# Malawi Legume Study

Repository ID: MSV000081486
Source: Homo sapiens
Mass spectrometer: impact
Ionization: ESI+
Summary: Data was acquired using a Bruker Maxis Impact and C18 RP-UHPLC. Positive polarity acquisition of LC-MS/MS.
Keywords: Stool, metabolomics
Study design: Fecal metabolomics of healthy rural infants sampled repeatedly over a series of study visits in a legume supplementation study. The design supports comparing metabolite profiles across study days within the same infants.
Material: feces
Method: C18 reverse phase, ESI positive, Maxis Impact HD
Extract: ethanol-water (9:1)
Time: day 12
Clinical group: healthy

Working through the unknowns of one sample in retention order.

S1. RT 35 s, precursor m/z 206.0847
81.048, Intensität 2; 87.028, Intensität 6; 88.021, Intensität 3 (C3H6NS+); 114.055, Intensität 4 (C5H8NO2+); 115.019, Intensität 2; 116.069, Intensität 3; 128.953, Intensität 3; 133.035, Intensität 3; 142.069, Intensität 7 (C7H12NS+); 159.074, Intensität 2; 160.076, Intensität 5; 187.067, Intensität 2; 188.075, Intensität 28 (C8H14NO2S+); 206.085, Intensität 100 (C8H16NO3S+ precursor)
C8H16NO3S+; most likely C8H15NO3S as [M+H]+. No structure assigned. Estimated probability 0.80.

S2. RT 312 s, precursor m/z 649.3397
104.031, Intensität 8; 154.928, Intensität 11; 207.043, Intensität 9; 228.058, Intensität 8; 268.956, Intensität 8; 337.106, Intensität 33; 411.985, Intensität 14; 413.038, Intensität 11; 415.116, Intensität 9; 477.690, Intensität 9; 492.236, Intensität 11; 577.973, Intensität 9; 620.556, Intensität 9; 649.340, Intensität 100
No formula scored well. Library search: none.

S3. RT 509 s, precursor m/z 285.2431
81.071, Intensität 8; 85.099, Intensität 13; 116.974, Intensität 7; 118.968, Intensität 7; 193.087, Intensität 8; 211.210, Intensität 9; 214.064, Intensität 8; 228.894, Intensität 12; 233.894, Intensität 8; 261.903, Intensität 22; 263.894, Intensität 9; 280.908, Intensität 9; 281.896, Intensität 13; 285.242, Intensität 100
Best ion formula, uncertain: C17H33O3+. May be an in-source fragment.

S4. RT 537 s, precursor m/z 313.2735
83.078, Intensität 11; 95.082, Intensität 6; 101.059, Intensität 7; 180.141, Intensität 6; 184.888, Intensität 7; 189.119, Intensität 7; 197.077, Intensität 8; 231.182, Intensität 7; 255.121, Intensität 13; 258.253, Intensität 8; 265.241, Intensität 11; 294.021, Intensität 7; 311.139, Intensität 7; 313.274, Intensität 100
Best ion formula, uncertain: C19H37O3+. A better scan would help confirm this.
